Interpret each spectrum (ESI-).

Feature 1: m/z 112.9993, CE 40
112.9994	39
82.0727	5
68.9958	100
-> Tentative composition C3HN2O3-. This scan alone may not settle the call. Much of the strong signal is not assigned to this ion. The spectrum may be mixed. It comes off at 542 s.

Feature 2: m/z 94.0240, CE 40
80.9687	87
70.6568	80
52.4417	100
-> Ion formula C3HN4-; adduct and structure open. The selected precursor is its M+1 isotope peak. The spectrum may be mixed. It comes off at 576 s.

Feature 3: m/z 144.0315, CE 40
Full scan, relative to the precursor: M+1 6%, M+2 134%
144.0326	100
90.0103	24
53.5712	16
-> Ion formula C6H2N5-; adduct and structure open. This scan alone may not settle the call. Estimated probability 0.98. It comes off at 586 s.
Annotated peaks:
- 144.0326: C6H2N5- (precursor)
- 90.0103: C4N3- loss of C2H2N2

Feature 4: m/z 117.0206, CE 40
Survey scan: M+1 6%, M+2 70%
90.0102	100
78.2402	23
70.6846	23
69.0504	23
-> Ion formula C5HN4-; adduct and structure open. This scan alone may not settle the call. Estimated probability 0.98. It comes off at 573 s.
Annotated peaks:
- 90.0102: C4N3- loss of HCN

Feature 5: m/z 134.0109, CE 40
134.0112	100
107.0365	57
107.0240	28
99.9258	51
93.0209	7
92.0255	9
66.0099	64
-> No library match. No confident formula. The spectrum may be mixed. It comes off at 549 s.

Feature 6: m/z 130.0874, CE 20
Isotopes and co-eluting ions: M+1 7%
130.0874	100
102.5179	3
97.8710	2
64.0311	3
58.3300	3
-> Ion formula C6H12NO2-; adduct and structure open. This scan alone may not settle the call. It comes off at 542 s.

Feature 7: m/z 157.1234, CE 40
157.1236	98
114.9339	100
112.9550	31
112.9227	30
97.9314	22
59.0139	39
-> Likely formula C9H18O2 ([M-H]-, ion C9H17O2-). The spectrum may be mixed. It comes off at 547 s.

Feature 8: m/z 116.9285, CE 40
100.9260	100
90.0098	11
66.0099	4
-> Reads as inorganic or metal-containing ion. Estimated probability 0.80. It comes off at 561 s.

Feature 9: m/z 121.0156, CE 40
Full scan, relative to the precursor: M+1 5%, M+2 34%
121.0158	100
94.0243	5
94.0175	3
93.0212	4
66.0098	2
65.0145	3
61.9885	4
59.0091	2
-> Tentative composition C4HN4O-. It comes off at 546 s.

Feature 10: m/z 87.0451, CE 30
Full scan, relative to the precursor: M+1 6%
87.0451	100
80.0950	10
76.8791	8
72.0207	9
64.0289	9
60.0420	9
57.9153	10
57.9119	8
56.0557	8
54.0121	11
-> Tentative composition C4H7O2-. It comes off at 544 s.

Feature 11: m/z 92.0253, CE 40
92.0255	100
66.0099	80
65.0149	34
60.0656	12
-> Likely formula C4H3N3 ([M-H]-, ion C4H2N3-). Estimated probability 0.86. The spectrum may be mixed. It comes off at 573 s.
Annotated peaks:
- 92.0255: C4H2N3- (precursor)
- 65.0149: C3HN2- loss of HCN

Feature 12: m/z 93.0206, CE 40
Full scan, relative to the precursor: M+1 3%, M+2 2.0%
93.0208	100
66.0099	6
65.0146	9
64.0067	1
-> Likely formula C3H2N4 ([M-H]-, ion C3HN4-). It comes off at 563 s.

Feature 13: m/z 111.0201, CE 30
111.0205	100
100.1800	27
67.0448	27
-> Tentative composition C4H3N2O2-. This scan alone may not settle the call. It comes off at 543 s.

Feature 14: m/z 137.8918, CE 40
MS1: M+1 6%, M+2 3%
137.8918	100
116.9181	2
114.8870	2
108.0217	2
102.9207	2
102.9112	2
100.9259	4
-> Reads as inorganic or metal-containing ion. Estimated probability 0.65. It comes off at 562 s.

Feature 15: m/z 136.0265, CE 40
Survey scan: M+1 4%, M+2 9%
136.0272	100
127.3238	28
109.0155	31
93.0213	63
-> Likely formula C4H3N5O ([M-H]-, ion C4H2N5O-). This scan alone may not settle the call. Estimated probability 0.87. It comes off at 576 s.

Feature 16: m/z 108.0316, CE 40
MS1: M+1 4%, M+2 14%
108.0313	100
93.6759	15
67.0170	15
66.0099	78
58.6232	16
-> Ion formula C3H2N5-; adduct and structure open. May be an in-source fragment. Estimated probability 0.97. It comes off at 545 s.

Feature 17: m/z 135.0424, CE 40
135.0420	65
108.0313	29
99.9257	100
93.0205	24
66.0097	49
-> Likely formula C4H4N6 ([M-H]-, ion C4H3N6-). Estimated probability 0.99. The spectrum may be mixed. It comes off at 569 s.
Candidates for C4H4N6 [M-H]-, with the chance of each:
- [1,2,4]triazolo[1,5-a][1,3,5]triazin-7-amine, Nc1ncnc2ncnn12 (5%)
- 4,6-diamino-1,3,5-triazine-2-carbonitrile, N#Cc1nc(N)nc(N)n1 (5%)
- N=c1nc2nc[nH]nc-2[nH]1 (in silico) (3%)
- not listed (87%)

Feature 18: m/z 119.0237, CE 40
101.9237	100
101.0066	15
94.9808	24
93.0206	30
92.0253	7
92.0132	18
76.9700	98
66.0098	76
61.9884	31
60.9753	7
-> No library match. No confident formula. The spectrum may be mixed. It comes off at 567 s.

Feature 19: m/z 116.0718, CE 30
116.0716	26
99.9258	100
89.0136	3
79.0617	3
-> Tentative composition C5H10NO2-. Much of the strong signal is not assigned to this ion. The spectrum may be mixed. It comes off at 542 s.

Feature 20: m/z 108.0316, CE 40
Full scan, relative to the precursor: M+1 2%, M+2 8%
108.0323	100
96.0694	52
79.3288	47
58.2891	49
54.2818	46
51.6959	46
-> Ion formula C3H2N5-; adduct and structure open. May be an in-source fragment. Much of the strong signal is not assigned to this ion. It comes off at 585 s.

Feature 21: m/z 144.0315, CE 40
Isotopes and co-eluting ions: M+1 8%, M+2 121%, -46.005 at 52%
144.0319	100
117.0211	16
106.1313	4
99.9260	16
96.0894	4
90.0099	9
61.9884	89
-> Tentative composition C6H2N5-. It comes off at 564 s.

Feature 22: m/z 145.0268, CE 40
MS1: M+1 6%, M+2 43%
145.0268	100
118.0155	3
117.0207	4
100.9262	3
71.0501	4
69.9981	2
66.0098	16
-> Likely formula C5H2N6 ([M-H]-, ion C5HN6-). It comes off at 551 s.

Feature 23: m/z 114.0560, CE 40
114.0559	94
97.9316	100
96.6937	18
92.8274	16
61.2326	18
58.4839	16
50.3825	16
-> Ion formula C5H8NO2-; adduct and structure open. This scan alone may not settle the call. Much of the strong signal is not assigned to this ion. It comes off at 541 s.

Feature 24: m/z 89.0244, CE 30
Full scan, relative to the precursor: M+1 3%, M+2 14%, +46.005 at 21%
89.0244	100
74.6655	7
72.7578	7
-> Tentative composition C3H5O3-. This scan alone may not settle the call. It comes off at 545 s.

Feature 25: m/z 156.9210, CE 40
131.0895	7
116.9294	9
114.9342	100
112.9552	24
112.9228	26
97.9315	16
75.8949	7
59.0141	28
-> Reads as inorganic or metal-containing ion. Estimated probability 0.80. The spectrum may be mixed. It comes off at 569 s.

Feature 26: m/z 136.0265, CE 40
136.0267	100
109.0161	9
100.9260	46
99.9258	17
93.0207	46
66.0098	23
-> Likely formula C4H3N5O ([M-H]-, ion C4H2N5O-). Estimated probability 0.99. The spectrum may be mixed. It comes off at 554 s.

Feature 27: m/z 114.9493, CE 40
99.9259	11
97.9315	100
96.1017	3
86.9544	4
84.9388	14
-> Reads as inorganic or metal-containing ion. Estimated probability 0.80. The spectrum may be mixed. It comes off at 560 s.

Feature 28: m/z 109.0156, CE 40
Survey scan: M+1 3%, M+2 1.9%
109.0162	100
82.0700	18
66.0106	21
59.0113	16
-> Tentative composition C3HN4O-. It comes off at 586 s.

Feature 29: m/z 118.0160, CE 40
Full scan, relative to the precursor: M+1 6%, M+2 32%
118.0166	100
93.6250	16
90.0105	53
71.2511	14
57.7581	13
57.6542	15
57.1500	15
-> Ion formula C4N5-; adduct and structure open. This scan alone may not settle the call. It comes off at 584 s.

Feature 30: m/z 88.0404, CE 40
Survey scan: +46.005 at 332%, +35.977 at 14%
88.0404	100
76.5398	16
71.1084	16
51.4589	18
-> Tentative composition C3H6NO2-. This scan alone may not settle the call. It comes off at 551 s.

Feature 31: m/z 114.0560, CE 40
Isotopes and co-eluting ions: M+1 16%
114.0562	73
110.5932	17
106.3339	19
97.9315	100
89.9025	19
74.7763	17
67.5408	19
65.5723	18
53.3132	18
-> Tentative composition C5H8NO2-. This scan alone may not settle the call. Much of the strong signal is not assigned to this ion. It comes off at 559 s.

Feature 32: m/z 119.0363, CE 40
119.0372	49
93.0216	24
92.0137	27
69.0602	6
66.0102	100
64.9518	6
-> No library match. No confident formula. The spectrum may be mixed. It comes off at 580 s.

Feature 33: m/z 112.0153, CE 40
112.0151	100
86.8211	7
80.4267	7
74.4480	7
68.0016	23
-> Likely formula C3H3N3O2 ([M-H]-, ion C3H2N3O2-). This scan alone may not settle the call. Estimated probability 0.77. The spectrum may be mixed. It comes off at 549 s.
Annotated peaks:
- 112.0151: C3H2N3O2- (precursor)
- 68.0016: C2N2O-•

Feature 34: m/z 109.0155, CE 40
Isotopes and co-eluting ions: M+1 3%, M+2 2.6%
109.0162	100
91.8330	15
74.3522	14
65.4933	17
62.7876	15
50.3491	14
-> Tentative composition C3HN4O-. This scan alone may not settle the call. It comes off at 576 s.

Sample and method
Acquired on: Thermo Orbitrap Exploris 120
Run type: pooled QC
This injection: chromatography: HILIC; Atlantis Premier BEH Z-HILIC Column (2.1 × 100 mm, 1.7 μm); material: Colon
Project: Metabolic Flux Analysis of Glycolysis and the Pentose Phosphate Pathway Using U-¹³C-Glucose Stable Isotope Tracing in WT type and TIGAR-knockout HIEC-6 cells
